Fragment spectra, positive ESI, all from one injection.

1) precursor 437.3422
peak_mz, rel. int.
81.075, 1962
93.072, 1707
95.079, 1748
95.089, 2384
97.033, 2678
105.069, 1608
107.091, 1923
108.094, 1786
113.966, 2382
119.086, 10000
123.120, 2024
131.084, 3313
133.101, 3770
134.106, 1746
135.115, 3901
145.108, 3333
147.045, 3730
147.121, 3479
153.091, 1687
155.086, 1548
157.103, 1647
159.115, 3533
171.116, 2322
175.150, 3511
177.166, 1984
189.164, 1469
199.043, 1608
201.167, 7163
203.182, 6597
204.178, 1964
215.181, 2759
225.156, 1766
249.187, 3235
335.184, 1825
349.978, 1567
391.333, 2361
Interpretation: Ion formula C30H45O2+; adduct and structure open. Much of the strong signal is not assigned to this ion.

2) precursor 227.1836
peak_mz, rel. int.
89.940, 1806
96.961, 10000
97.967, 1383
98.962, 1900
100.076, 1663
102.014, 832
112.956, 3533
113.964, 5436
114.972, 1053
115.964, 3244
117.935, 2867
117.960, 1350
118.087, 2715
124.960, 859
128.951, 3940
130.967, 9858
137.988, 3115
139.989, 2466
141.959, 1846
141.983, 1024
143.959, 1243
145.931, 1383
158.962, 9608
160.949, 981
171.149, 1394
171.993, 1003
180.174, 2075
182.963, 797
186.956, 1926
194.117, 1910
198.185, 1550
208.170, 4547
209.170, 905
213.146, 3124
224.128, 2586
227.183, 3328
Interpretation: Ion formula probably C13H24NO2+. The selected precursor is its M+1 isotope peak.

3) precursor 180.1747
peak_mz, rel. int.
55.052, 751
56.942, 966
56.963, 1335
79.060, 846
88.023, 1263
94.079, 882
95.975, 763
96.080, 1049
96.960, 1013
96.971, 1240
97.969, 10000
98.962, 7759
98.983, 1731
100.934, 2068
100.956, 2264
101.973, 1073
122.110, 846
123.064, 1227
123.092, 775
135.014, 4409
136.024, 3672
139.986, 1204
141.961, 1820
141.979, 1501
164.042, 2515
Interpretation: Ion formula probably C12H22N+. Much of the strong signal is not assigned to this ion.

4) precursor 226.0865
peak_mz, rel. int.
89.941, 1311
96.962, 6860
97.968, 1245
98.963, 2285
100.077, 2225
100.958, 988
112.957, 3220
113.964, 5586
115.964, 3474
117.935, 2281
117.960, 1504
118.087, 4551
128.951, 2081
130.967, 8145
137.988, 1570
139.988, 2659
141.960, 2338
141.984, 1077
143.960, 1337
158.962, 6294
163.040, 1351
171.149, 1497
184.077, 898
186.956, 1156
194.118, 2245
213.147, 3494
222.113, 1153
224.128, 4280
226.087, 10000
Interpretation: Ion formula C14H12NO2+; adduct and structure open. A better scan would help confirm this. Much of the strong signal is not assigned to this ion.

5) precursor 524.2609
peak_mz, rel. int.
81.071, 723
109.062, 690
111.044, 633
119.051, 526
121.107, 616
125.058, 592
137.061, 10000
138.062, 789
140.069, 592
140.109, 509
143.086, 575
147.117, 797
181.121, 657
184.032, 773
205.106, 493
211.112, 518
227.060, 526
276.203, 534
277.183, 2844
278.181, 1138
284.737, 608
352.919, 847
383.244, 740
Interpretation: By mass alone: 143.086 C11H11+, 140.109 C8H14NO+, 81.071 C6H9+. Formula: undetermined. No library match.

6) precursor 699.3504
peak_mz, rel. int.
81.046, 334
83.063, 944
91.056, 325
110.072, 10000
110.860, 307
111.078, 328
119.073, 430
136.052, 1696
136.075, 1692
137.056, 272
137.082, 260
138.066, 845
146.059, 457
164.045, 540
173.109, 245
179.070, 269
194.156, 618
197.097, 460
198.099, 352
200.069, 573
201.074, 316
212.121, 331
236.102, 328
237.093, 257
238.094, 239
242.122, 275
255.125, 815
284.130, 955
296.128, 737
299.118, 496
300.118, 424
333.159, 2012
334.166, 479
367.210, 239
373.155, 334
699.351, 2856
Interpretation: Ion formula probably C38H47N6O7+.
Peak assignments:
- 110.072 = C5H8N3+
- 136.052 = C6H6N3O+
- 136.075 = C6H8N4+•
- 138.066 = C6H8N3O+
- 194.156 = C12H20NO+
- 197.097 = C14H13O+
- 284.130 = C17H18NO3+
- 333.159 = C16H21N4O4+
- 699.351 = C38H47N6O7+ precursor

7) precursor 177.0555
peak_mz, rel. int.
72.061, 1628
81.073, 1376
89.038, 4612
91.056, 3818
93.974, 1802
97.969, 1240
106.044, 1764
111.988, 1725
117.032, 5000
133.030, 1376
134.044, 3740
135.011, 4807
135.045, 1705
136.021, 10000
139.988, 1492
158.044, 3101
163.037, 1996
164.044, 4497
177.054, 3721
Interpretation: Neutral losses: C3H2O3 to 91.056. By mass alone: 91.056 C7H7+. Commonly read as 91.056 (benzyl or tropylium), though other structures fit. Formula: undetermined. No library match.

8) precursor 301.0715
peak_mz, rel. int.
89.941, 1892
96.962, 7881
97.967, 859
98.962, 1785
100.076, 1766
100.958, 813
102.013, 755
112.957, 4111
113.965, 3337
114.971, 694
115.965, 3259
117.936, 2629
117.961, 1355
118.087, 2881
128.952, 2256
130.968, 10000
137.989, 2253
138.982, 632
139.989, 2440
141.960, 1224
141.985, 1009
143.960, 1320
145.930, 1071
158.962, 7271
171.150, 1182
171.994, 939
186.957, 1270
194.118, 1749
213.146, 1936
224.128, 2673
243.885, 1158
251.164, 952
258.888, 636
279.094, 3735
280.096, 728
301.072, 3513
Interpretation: Likely iron adduct ion: FeC11H18N4ONa+.

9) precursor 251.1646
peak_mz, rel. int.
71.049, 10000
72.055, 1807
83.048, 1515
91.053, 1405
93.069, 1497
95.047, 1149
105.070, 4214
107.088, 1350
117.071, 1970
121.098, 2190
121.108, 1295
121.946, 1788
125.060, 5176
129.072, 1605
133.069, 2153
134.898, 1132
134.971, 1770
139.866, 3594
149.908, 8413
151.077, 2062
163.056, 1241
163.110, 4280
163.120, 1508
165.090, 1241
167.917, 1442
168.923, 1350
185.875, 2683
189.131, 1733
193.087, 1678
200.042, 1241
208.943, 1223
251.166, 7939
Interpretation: Likely formula C15H22O3 ([M+H]+, ion C15H23O3+).

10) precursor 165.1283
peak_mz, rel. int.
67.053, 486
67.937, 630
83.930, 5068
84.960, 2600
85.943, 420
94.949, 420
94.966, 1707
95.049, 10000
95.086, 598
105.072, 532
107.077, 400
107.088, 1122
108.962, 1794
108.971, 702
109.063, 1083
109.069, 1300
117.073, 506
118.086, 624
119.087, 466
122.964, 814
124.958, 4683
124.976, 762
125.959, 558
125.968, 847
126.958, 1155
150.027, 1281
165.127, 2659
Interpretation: Likely formula C11H16O ([M+H]+, ion C11H17O+). Much of the strong signal is not assigned to this ion.

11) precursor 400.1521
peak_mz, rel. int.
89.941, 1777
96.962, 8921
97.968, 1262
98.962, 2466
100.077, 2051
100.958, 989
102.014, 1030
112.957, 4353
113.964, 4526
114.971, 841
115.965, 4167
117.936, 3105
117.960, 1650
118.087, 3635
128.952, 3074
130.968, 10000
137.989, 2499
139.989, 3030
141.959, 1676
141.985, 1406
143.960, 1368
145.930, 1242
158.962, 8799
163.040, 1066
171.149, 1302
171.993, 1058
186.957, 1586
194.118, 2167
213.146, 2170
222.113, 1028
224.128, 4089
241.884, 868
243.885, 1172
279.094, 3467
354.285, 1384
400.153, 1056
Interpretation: By mass alone: 118.087 C5H12NO2+, 100.077 C5H10NO+. Formula: undetermined. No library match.

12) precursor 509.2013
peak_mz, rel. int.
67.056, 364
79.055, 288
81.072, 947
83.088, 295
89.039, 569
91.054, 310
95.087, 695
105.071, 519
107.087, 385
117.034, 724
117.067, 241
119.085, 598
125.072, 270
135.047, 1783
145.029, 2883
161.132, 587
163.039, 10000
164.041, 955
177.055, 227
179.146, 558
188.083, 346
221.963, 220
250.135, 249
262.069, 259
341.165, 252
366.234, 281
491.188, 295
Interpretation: By mass alone: 105.071 C8H9+, 95.087 C7H11+, 89.039 C7H5+. Formula: undetermined. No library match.

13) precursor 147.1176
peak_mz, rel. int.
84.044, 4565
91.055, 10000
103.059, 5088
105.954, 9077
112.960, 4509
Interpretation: Ion formula probably C11H15+. This ion alone may not settle the call. Much of the strong signal is not assigned to this ion.

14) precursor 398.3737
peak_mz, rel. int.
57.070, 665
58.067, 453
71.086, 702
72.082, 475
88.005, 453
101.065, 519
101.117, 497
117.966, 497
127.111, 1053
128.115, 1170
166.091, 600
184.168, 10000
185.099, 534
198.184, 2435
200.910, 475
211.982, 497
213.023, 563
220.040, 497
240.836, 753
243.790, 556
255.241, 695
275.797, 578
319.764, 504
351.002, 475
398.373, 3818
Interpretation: By mass alone: 71.086 C5H11+, 57.070 C4H9+. Formula: undetermined. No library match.

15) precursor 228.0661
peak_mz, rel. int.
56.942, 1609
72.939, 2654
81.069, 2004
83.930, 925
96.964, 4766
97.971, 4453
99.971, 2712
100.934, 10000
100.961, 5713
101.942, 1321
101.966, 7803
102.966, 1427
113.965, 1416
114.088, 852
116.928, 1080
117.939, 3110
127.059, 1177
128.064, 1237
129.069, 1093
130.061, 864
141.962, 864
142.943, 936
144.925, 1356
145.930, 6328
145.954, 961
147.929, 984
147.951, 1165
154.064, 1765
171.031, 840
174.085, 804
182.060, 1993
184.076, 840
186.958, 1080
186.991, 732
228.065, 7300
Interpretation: Likely iron adduct ion: FeC7H19NO2Na+. A better scan would help confirm this.

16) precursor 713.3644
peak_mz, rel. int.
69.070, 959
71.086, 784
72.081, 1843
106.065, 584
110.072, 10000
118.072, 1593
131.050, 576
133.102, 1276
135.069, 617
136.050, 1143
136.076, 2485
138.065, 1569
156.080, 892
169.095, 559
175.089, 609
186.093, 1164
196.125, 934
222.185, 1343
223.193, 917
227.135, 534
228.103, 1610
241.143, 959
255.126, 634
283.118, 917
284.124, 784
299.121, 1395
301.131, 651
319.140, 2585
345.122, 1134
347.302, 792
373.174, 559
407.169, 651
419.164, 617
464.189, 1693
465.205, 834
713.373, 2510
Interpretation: By mass alone: 133.102 C10H13+, 106.065 C7H8N+, 72.081 C4H10N+, 71.086 C5H11+, 69.070 C5H9+. Formula: undetermined. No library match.
